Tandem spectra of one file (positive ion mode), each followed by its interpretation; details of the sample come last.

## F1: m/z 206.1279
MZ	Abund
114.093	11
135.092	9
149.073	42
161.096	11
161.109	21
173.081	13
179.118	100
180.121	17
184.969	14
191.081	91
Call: Ion formula probably C11H16N3O+. This scan alone may not settle the call. Some main peaks are unassigned, so the spectrum may be mixed. Retention 1.2 min.

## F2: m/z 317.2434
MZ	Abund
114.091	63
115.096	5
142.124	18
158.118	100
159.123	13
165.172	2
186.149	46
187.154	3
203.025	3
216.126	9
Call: Formula candidates: C16H33N2O4+ (56% of fragment height). Retention 1.2 min.

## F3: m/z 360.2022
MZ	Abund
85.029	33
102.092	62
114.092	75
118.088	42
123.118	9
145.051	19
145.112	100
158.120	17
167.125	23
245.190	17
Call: Ion formula probably C17H30NO7+. This scan alone may not settle the call. Retention 1.2 min.
Peak formulas, by exact mass: 85.029 C4H5O2+; 102.092 C5H12NO+; 114.092 C6H12NO+; 118.088 C5H12NO2+; 123.118 C9H15+; 145.051 C6H9O4+

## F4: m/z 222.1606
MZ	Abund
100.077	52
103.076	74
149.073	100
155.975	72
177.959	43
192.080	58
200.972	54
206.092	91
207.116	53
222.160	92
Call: Likely formula C12H19N3O ([M+H]+, ion C12H20N3O+). Some main peaks are unassigned, so the spectrum may be mixed. Retention 1.2 min.

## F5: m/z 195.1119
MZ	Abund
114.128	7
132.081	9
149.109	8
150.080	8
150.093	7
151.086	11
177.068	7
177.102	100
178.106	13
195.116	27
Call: Ion formula probably C10H15N2O2+. Another ion of the same compound would help confirm this. Retention 1.2 min.
Peak formulas, by exact mass: 132.081 C9H10N+ (loss of CH5NO2); 151.086 C8H11N2O+ (loss of C2H4O); 177.102 C10H13N2O+ (loss of H2O)

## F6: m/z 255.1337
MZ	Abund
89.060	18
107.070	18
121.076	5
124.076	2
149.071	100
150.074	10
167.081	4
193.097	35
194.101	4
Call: Tentatively Cc1ccc(NC(=O)OCCOCCO)cc1N or a related isomer (C12H18N2O4, [M+H]+). Class: Benzene and substituted derivatives. Retention 1.2 min.
Possible structures for C12H18N2O4 [M+H]+ (probability): Cc1ccc(NC(=O)OCCOCCO)cc1N, p=0.39; Cc1ccc(N)cc1NC(=O)OCCOCCO, p=0.21; Cc1c(N)cccc1NC(=O)OCCOCCO, p=0.15; something else, p=0.25
Peak formulas, by exact mass: 89.060 C4H9O2+; 107.070 C4H11O3+; 121.076 C7H9N2+; 149.071 C8H9N2O+; 167.081 C8H11N2O2+ (loss of C4H8O2); 193.097 C10H13N2O2+ (loss of C2H6O2)

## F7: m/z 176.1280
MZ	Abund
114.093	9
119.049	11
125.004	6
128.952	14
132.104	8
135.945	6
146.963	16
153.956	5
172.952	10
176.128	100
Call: Ion formula probably C8H18NO3+. This spectrum alone may not be enough to confirm it. Retention 1.3 min.

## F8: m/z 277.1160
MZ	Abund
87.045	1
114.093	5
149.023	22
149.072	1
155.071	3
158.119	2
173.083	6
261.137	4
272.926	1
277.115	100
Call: Tentatively Cc1ccc(NC(=O)OCCOCCO)cc1N or a related isomer (C12H18N2O4, [M+Na]+). Class: Benzene and substituted derivatives. Another ion of the same compound would help confirm this. Retention 1.3 min.
Peak formulas, by exact mass: 87.045 C4H7O2+; 114.093 C6H12NO+; 149.023 C8H5O3+; 149.072 C8H9N2O+; 277.115 C12H18N2NaO4+ (precursor)

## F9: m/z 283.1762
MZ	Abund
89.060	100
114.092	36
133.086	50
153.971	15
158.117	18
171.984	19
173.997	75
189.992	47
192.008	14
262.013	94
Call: Composition C12H27O7+; not identified further. This scan alone may not settle the call. Some main peaks are unassigned, so the spectrum may be mixed. Retention 1.3 min.

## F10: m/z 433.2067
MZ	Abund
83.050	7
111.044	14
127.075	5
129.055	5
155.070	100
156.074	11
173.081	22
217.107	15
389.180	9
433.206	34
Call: Tentatively 1,4,7,14,17,20-hexaoxacyclohexacosane-8,13,21,26-tetrone, O=C1CCCCC(=O)OCCOCCOC(=O)CCCCC(=O)OCCOCCO1 (C20H32O10, [M+H]+). Class: Carboxylic acids and derivatives. Retention 1.3 min.
Possible structures for C20H32O10 [M+H]+ (probability): 1,4,7,14,17,20-hexaoxacyclohexacosane-8,13,21,26-tetrone, O=C1CCCCC(=O)OCCOCCOC(=O)CCCCC(=O)OCCOCCO1, p=0.67; something else, p=0.33
Peak formulas, by exact mass: 83.050 C5H7O+; 111.044 C6H7O2+; 127.075 C7H11O2+; 129.055 C6H9O3+; 173.081 C8H13O4+; 217.107 C10H17O5+; 389.180 C18H29O9+ (loss of C2H4O); 433.206 C20H33O10+ (precursor)

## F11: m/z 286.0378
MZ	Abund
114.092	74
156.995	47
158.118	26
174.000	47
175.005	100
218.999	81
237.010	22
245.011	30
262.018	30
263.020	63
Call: Likely metal adduct ion. Retention 1.3 min.

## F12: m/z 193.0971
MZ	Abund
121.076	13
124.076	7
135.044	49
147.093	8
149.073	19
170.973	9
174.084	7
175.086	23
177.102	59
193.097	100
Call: Composition C10H13N2O2+; not identified further. Retention 1.4 min.
Peak formulas, by exact mass: 121.076 C7H9N2+ (loss of C3H4O2); 124.076 C7H10NO+ (loss of C3H3NO); 135.044 C8H7O2+ (loss of C2H6N2); 175.086 C10H11N2O+ (loss of H2O); 193.097 C10H13N2O2+ (precursor)

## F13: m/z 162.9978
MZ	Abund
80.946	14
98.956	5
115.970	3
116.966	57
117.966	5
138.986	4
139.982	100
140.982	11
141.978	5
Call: Likely inorganic or metal-containing ion. Retention 1.4 min.

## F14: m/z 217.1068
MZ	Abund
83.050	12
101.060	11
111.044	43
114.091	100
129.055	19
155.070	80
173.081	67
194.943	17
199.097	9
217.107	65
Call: Ion formula probably C10H17O5+. Class: Carboxylic acids and derivatives. Retention 1.5 min.
Peak formulas, by exact mass: 83.050 C5H7O+; 101.060 C5H9O2+; 111.044 C6H7O2+; 129.055 C6H9O3+ (loss of C4H8O2); 173.081 C8H13O4+ (loss of C2H4O); 199.097 C10H15O4+ (loss of H2O); 217.107 C10H17O5+ (precursor)

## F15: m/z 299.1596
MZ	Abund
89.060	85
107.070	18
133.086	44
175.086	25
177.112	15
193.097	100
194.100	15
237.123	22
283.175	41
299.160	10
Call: Low-mass fragments fit 107.070 C4H11O3+, 89.060 C4H9O2+. Formula candidates: C14H23N2O5+ (68% of fragment height). Retention 1.5 min.

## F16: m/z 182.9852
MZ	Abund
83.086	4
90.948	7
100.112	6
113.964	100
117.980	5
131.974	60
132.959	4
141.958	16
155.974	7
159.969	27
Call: Likely inorganic or metal-containing ion. Retention 1.5 min.

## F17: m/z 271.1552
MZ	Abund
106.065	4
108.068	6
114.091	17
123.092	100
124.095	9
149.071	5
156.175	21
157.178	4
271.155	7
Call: Likely formula C15H18N4O ([M+H]+, ion C15H19N4O+). Retention 1.5 min.
Possible structures for C15H18N4O [M+H]+ (probability): 1,3-bis(5-amino-2-methylphenyl)urea, Cc1ccc(N)cc1NC(=O)Nc1cc(N)ccc1C, p=0.45; 1,3-bis(3-amino-4-methylphenyl)urea, Cc1ccc(NC(=O)Nc2ccc(C)c(N)c2)cc1N, p=0.05; 1,3-bis(3-amino-2-methylphenyl)urea, Cc1c(N)cccc1NC(=O)Nc1cccc(N)c1C, p=0.03; something else, p=0.47
Peak formulas, by exact mass: 106.065 C7H8N+; 114.091 C6H12NO+; 123.092 C7H11N2+; 149.071 C8H9N2O+; 271.155 C15H19N4O+ (precursor)

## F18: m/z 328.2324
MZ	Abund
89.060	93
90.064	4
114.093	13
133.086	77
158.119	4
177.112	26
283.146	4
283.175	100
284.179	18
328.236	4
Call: Tentatively CCOCCOCCOCCOCCOCCOCCO (C14H30O7, [M+NH4]+). Class: Organooxygen compounds. Retention 1.5 min.
Possible structures for C14H30O7 [M+NH4]+ (probability): CCOCCOCCOCCOCCOCCOCCO, p=0.62; something else, p=0.38
Peak formulas, by exact mass: 89.060 C4H9O2+; 133.086 C6H13O3+; 158.119 C8H16NO2+; 177.112 C8H17O4+; 283.175 C12H27O7+ (loss of C2H7N); 328.236 C14H34NO7+ (precursor)

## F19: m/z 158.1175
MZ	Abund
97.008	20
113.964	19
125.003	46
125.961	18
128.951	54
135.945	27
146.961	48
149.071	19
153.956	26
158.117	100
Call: Ion formula probably C8H16NO2+. This spectrum alone may not be enough to confirm it. Some main peaks are unassigned, so the spectrum may be mixed. Retention 1.5 min.

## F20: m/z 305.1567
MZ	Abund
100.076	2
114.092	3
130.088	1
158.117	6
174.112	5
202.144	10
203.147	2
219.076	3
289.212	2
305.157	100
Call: Composition C12H26NaO7+; not identified further. Another ion of the same compound would help confirm this. Retention 1.6 min.

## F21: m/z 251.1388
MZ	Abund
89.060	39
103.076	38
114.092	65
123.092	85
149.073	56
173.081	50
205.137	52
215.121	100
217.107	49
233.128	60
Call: Likely formula C13H18N2O3 ([M+H]+, ion C13H19N2O3+). Retention 1.6 min.

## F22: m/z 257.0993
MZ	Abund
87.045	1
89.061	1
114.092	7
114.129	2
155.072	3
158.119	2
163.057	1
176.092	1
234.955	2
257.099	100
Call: Composition C10H18NaO6+; not identified further. Another ion of the same compound would help confirm this. Retention 1.6 min.

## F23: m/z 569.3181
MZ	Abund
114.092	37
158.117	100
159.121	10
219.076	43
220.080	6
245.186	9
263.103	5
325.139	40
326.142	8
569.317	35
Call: Ion formula probably C27H45N4O9+. Retention 1.7 min.
Peak formulas, by exact mass: 114.092 C6H12NO+; 158.117 C8H16NO2+; 219.076 C11H11N2O3+; 245.186 C12H25N2O3+; 263.103 C13H15N2O4+; 569.317 C27H45N4O9+ (precursor)

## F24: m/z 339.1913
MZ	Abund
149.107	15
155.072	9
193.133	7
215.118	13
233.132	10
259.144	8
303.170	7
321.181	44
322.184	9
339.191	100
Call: Likely formula C17H26N2O5 ([M+H]+, ion C17H27N2O5+). This scan alone may not settle the call. Retention 1.7 min.
Peak formulas, by exact mass: 149.107 C9H13N2+; 193.133 C11H17N2O+; 259.144 C15H19N2O2+ (loss of C2H8O3); 303.170 C17H23N2O3+ (loss of 2 H2O); 321.181 C17H25N2O4+ (loss of H2O); 339.191 C17H27N2O5+ (precursor)

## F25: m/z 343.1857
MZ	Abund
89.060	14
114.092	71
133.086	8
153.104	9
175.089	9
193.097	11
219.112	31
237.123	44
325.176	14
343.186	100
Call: Ion formula probably C16H27N2O6+. Retention 1.7 min.
Peak formulas, by exact mass: 89.060 C4H9O2+; 114.092 C6H12NO+; 133.086 C6H13O3+; 193.097 C10H13N2O2+; 237.123 C12H17N2O3+; 325.176 C16H25N2O5+ (loss of H2O); 343.186 C16H27N2O6+ (precursor)

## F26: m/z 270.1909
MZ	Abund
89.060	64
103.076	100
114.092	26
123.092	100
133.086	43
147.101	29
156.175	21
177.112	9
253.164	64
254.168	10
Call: Composition C11H28NO6+; not identified further. Class: Organooxygen compounds. Retention 1.7 min.
Peak formulas, by exact mass: 89.060 C4H9O2+; 103.076 C5H11O2+; 133.086 C6H13O3+; 147.101 C7H15O3+; 156.175 C10H22N+; 177.112 C8H17O4+ (loss of C3H11NO2); 253.164 C11H25O6+ (loss of NH3)

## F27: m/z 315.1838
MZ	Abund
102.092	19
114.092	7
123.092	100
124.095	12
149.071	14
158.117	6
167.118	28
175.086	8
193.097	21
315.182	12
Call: Low-mass fragments fit 123.092 C7H11N2+. Retention 1.7 min.

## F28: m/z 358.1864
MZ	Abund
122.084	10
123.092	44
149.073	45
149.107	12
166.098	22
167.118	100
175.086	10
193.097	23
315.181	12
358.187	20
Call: Likely formula C18H23N5O3 ([M+H]+, ion C18H24N5O3+). Retention 1.7 min.
Peak formulas, by exact mass: 123.092 C7H11N2+; 149.107 C9H13N2+; 166.098 C8H12N3O+; 167.118 C9H15N2O+; 175.086 C10H11N2O+; 193.097 C10H13N2O2+; 315.181 C17H23N4O2+ (loss of HNCO); 358.187 C18H24N5O3+ (precursor)

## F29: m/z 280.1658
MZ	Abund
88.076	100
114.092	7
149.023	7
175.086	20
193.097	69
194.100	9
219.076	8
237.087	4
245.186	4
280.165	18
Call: Ion formula probably C14H22N3O3+. Retention 1.8 min.
Peak formulas, by exact mass: 88.076 C4H10NO+; 114.092 C6H12NO+; 149.023 C8H5O3+; 175.086 C10H11N2O+; 193.097 C10H13N2O2+ (loss of C4H9NO); 280.165 C14H22N3O3+ (precursor)

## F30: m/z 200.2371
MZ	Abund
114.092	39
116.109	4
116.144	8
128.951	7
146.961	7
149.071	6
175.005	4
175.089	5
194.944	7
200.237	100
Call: Ion formula probably C13H30N+. Retention 1.8 min.

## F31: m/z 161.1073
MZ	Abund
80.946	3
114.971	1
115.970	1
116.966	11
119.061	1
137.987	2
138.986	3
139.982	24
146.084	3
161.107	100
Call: Ion formula probably C10H13N2+. This spectrum alone may not be enough to confirm it. Retention 1.8 min.

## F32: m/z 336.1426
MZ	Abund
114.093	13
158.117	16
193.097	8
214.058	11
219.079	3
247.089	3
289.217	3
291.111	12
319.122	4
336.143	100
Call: Probably not a sample metabolite as such: calcium adduct ion, CaC17H28O2S+. Retention 1.8 min.

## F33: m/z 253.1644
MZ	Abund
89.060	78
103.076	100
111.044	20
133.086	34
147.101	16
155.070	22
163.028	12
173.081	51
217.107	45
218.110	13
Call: Tentatively 2,5,8,11,14-Pentaoxahexadecan-16-ol, COCCOCCOCCOCCOCCO or a related isomer (C11H24O6, [M+H]+). Class: Organooxygen compounds. Retention 1.8 min.
Possible structures for C11H24O6 [M+H]+ (probability): 2,5,8,11,14-Pentaoxahexadecan-16-ol, COCCOCCOCCOCCOCCO, p=0.27; something else, p=0.73
Peak formulas, by exact mass: 89.060 C4H9O2+; 103.076 C5H11O2+; 111.044 C6H7O2+; 133.086 C6H13O3+; 147.101 C7H15O3+; 173.081 C8H13O4+ (loss of C3H12O2)

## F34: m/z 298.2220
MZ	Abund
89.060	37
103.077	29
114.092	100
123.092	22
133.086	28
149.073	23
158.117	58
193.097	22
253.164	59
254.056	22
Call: Ion formula probably C13H32NO6+. This scan alone may not settle the call. Retention 1.8 min.
Peak formulas, by exact mass: 89.060 C4H9O2+; 103.077 C5H11O2+; 133.086 C6H13O3+; 158.117 C8H16NO2+; 253.164 C11H25O6+ (loss of C2H7N)

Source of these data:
Organism: Homo sapiens
Mass spectrometer: Q Exactive
Preparation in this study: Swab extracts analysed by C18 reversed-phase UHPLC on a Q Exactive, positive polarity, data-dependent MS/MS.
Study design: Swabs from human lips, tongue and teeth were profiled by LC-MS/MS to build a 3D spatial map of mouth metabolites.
Material: mouth swab
Method: C18 RP-UHPLC, Q Exactive, positive mode
Title: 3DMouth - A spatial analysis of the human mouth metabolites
